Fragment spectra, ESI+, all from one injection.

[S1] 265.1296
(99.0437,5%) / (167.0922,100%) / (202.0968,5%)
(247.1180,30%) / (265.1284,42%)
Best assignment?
Ion C12H17N4O3+, likely [M+H]+ of C12H16N4O3; structure open. It comes off at 1.0 min.
Assigned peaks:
- 99.0437: C5H7O2+
- 167.0922: C7H11N4O+ (loss of C5H6O2)
- 202.0968: C11H12N3O+ (loss of CH5NO2)
- 247.1180: C12H15N4O2+ (loss of H2O)
- 265.1284: precursor

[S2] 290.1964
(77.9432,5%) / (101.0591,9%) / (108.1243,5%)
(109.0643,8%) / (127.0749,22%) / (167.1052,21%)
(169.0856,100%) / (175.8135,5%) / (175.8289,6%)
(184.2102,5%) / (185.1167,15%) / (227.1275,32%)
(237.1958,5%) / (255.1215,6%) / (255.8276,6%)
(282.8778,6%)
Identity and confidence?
Ion C14H28NO5+, likely [M+NH4]+ of C14H24O5; structure open. Much of the strong signal is not assigned to this ion. It comes off at 3.4 min.

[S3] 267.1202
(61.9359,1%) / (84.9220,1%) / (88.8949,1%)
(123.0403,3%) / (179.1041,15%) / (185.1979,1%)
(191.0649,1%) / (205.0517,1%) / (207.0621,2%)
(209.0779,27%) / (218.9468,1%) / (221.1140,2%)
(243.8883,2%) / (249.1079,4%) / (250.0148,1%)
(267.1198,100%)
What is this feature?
Ion C12H20NaO5+, likely [M+Na]+ of C12H20O5; structure open. It comes off at 3.4 min.
Assigned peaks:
- 123.0403: C5H8NaO2+
- 179.1041: C9H16NaO2+ (loss of C3H4O3)
- 207.0621: C9H12NaO4+ (loss of C3H8O)
- 209.0779: C9H14NaO4+ (loss of C3H6O)
- 221.1140: C11H18NaO3+ (loss of CH2O2)
- 249.1079: C12H18NaO4+ (loss of H2O)
- 267.1198: precursor

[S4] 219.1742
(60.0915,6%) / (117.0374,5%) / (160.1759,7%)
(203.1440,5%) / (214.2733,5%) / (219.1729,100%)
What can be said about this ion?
Ion formula probably C15H23O+. Possibly formed in the source. It comes off at 5.9 min.

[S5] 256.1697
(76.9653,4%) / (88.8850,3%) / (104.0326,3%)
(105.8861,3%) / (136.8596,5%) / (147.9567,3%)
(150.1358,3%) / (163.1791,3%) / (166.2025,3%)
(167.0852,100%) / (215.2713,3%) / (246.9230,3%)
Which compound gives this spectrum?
The ion is C17H22NO+. Class: Benzene and substituted derivatives. A better scan would help confirm this. It comes off at 6.7 min.
Assigned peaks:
- 167.0852: C13H11+ (loss of C4H11NO)

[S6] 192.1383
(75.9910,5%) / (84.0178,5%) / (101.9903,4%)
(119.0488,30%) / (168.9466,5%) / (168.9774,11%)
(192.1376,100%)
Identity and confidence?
Ion formula probably C12H18NO+. It comes off at 6.9 min.

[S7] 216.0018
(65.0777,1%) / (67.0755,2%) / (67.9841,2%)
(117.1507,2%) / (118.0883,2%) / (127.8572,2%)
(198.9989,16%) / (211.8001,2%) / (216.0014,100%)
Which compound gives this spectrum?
Ion formula probably C8H11BrNO+. A better scan would help confirm this. It comes off at 7.1 min.
Candidates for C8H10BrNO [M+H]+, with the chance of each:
- N-(4-bromo-3,5-dimethylphenyl)hydroxylamine, Cc1cc(NO)cc(C)c1Br, p=0.09
- 4-bromo-2,3,5-trimethyl-1-oxidopyridin-1-ium, Cc1c[n+]([O-])c(C)c(C)c1Br, p=0.03
- not listed, p=0.88
Assigned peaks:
- 198.9989: C8H10BrN+•
- 216.0014: precursor

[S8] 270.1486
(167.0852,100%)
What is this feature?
Ion formula probably C17H20NO2+. It comes off at 7.8 min.
Assigned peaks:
- 167.0852: C13H11+

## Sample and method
Mass spectrometer: LTQ Orbitrap Elite
Method: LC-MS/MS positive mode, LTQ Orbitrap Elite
Run type: blank
Study: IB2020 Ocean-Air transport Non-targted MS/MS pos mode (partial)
